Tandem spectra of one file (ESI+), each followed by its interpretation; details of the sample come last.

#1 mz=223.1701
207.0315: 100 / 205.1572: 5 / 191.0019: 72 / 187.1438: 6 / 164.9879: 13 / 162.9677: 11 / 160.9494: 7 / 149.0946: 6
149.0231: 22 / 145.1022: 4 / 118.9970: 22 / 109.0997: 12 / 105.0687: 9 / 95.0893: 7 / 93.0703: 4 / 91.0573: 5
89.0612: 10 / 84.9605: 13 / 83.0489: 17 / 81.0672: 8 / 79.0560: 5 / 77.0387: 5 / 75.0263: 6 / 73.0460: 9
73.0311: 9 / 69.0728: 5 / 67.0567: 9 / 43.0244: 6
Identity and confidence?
Tentative composition C14H23O2+. This spectrum alone may not be enough to confirm it. Much of the strong signal is not assigned to this ion. Elutes at 4.5 min.

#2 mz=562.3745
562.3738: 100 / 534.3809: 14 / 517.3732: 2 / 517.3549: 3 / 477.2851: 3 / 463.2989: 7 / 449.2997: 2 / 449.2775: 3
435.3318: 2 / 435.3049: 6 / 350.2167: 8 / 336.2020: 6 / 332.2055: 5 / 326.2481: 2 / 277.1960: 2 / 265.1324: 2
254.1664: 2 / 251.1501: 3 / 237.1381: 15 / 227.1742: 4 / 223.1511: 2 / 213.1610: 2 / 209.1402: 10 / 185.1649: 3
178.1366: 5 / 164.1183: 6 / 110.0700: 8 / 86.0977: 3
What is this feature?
Tentative composition C28H48N7O5+. This scan alone may not settle the call. Confidence 0.71. Elutes at 4.8 min.
Fragment ions: 562.3738 precursor; 517.3732 C27H47N7O3+•; 449.2775 C23H37N4O5+; 336.2020 C16H26N5O3+; 332.2055 C12H26N7O4+; 326.2481 C22H32NO+; 277.1960 C21H25+; 254.1664 C16H20N3+; 251.1501 C12H19N4O2+; 237.1381 C16H17N2+; 223.1511 C6H19N6O3+; 213.1610 C11H21N2O2+; 209.1402 C10H17N4O+; 185.1649 C10H21N2O+; 178.1366 C12H18O+•; 164.1183 C9H14N3+

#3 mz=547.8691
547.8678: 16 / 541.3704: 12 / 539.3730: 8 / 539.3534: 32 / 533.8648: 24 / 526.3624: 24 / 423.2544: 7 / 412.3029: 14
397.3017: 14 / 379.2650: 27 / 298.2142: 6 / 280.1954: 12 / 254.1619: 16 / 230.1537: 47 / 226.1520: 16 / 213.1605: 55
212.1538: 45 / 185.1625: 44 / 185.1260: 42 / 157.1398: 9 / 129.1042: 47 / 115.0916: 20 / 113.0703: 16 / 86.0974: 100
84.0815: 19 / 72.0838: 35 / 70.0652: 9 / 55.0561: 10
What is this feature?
Fragments with one fitting formula: 86.0974 C5H12N+, 84.0815 C5H10N+, 70.0652 C4H8N+. Commonly read as 86.0974 (leucine or isoleucine immonium), 84.0815 (lysine or pipecolate immonium), though other structures fit. No confident formula. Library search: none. Elutes at 4.7 min.

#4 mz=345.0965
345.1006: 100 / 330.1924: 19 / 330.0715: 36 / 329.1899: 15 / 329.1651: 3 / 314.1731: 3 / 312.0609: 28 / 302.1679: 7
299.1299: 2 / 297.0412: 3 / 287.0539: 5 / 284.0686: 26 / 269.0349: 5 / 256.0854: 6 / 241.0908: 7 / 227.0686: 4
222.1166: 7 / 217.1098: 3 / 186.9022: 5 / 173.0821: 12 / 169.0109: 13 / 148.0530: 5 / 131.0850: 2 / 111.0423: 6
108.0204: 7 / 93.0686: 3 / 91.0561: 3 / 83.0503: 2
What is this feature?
Fragments with one fitting formula: 131.0850 C10H11+. No confident formula. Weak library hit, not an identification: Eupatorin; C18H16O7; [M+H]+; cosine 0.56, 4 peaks. Elutes at 4.6 min.

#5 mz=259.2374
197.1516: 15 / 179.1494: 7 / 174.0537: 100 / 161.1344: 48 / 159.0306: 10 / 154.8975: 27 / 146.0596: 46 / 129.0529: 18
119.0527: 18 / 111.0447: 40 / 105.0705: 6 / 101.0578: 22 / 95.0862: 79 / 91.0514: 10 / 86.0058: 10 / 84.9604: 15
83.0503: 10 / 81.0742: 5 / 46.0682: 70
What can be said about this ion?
No confident formula. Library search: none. Elutes at 4.6 min.

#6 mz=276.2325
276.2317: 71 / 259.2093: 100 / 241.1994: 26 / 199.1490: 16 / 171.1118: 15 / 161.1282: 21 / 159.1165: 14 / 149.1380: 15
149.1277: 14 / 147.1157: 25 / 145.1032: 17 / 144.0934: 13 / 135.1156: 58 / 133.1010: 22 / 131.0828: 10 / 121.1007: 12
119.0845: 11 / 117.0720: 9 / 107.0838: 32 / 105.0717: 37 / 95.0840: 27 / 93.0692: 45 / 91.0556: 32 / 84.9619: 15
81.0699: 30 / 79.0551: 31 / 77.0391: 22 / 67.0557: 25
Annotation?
Composition C18H30NO+; not identified further. This scan alone may not settle the call. Elutes at 4.7 min.

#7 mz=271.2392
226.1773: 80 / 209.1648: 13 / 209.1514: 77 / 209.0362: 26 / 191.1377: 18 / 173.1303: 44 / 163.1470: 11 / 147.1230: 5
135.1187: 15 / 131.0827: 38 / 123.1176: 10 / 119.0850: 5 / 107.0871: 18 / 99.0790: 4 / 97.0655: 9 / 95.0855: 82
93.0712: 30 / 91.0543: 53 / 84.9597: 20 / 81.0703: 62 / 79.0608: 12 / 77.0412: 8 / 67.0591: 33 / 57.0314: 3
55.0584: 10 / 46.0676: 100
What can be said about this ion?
Fragments with one fitting formula: 123.1176 C9H15+, 97.0655 C6H9O+, 95.0855 C7H11+, 81.0703 C6H9+. No confident formula. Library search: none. Elutes at 4.8 min.

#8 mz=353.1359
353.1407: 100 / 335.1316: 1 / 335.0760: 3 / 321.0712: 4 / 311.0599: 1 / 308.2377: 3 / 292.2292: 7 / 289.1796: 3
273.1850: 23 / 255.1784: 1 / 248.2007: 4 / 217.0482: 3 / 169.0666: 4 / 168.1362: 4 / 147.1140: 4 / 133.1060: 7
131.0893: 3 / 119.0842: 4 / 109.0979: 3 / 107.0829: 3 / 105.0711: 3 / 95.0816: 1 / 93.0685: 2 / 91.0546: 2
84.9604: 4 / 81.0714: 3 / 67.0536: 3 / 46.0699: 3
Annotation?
Fragments with one fitting formula: 105.0711 C8H9+, 91.0546 C7H7+. No confident formula. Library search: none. Elutes at 4.7 min.

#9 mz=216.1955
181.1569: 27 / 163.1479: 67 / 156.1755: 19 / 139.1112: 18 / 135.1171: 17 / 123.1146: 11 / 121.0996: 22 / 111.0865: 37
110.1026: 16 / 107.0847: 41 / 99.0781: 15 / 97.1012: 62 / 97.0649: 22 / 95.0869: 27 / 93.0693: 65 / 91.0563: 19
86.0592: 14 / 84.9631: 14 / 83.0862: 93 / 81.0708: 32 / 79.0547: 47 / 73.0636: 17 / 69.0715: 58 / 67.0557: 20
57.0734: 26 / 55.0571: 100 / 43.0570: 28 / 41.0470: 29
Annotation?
Composition C12H26NO2+; not identified further. This scan alone may not settle the call. Confidence 0.97. Elutes at 4.5 min.
Fragment ions: 163.1479 C12H19+; 156.1755 C10H22N+; 139.1112 C9H15O+; 135.1171 C10H15+; 107.0847 C8H11+; 97.1012 C7H13+; 97.0649 C6H9O+; 93.0693 C7H9+; 86.0592 C4H8NO+; 83.0862 C6H11+; 81.0708 C6H9+; 79.0547 C6H7+

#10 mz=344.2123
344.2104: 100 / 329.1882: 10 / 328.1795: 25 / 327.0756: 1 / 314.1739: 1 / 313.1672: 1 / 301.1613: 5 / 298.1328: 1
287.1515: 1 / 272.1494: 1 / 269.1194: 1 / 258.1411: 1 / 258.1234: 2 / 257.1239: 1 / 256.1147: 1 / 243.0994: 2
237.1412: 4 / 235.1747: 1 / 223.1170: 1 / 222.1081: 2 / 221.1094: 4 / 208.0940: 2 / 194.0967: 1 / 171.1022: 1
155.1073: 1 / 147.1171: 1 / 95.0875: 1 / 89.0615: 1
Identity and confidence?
Likely formula C23H25N3 ([M+H]+, ion C23H26N3+). Confidence 0.84. Elutes at 4.6 min.
Candidates for C23H25N3 [M+H]+, with the chance of each: Methyl violet 2B free base, CN(C)c1ccc(C(=C2C=CC(=N)C=C2)c2ccc(N(C)C)cc2)cc1 (37%); not listed (63%)
Fragment ions: 344.2104 precursor; 329.1882 C22H23N3+•; 328.1795 C22H22N3+; 147.1171 C11H15+

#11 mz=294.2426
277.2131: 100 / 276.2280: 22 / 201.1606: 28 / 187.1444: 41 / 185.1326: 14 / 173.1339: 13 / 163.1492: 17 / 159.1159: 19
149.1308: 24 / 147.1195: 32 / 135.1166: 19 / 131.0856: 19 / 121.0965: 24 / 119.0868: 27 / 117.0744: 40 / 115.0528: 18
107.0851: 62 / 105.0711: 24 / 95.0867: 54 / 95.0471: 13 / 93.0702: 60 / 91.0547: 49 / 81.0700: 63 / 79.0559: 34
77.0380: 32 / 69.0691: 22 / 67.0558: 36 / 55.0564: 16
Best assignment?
Composition C18H32NO2+; not identified further. Elutes at 4.8 min.

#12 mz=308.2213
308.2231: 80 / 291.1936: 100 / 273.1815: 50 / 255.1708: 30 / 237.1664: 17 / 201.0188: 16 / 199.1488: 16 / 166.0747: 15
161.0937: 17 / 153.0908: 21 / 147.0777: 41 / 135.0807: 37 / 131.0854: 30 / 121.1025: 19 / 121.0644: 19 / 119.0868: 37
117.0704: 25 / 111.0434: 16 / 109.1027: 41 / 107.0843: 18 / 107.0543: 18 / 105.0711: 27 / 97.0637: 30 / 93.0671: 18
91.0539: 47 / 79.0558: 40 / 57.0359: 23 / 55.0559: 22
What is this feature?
Tentative composition C18H30NO3+. Elutes at 4.5 min.

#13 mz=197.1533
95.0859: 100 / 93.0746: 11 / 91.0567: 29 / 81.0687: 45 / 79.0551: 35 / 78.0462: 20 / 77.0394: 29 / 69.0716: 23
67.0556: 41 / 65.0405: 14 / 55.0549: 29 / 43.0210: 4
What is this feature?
Composition C12H21O2+; not identified further. This scan alone may not settle the call. Confidence 0.98. Elutes at 4.7 min.
Fragment ions: 95.0859 C7H11+; 79.0551 C6H7+; 78.0462 C6H6+•; 77.0394 C6H5+; 55.0549 C4H7+

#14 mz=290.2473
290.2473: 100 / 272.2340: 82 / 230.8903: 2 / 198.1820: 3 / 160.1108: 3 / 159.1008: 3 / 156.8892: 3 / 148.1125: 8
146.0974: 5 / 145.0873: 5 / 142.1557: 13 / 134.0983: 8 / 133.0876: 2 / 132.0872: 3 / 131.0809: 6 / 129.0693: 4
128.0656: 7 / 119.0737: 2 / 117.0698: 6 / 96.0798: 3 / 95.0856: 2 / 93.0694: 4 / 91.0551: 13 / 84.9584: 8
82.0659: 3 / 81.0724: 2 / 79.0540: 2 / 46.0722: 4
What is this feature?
Tentative composition C19H32NO+. This scan alone may not settle the call. Elutes at 4.6 min.

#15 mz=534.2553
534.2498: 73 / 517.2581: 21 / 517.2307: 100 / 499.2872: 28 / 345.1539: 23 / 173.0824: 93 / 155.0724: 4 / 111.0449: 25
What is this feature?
Mass differences fit NH3 to 517.2307. Fragments with one fitting formula: 111.0449 C6H7O2+. Tentative formulas, best first: C30H39ClF2NO3+ (score 0.15, explains 100%); C33H38ClFNO2+ (score 0.11, explains 100%). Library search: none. Elutes at 4.8 min.

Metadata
Instrument: TripleTOF 5600
Run details: method: positive mode, TripleTOF 5600; run type: pooled QC
Dataset: Nitrogen deposition soil samples
Tags: untargeted soil metabolomics
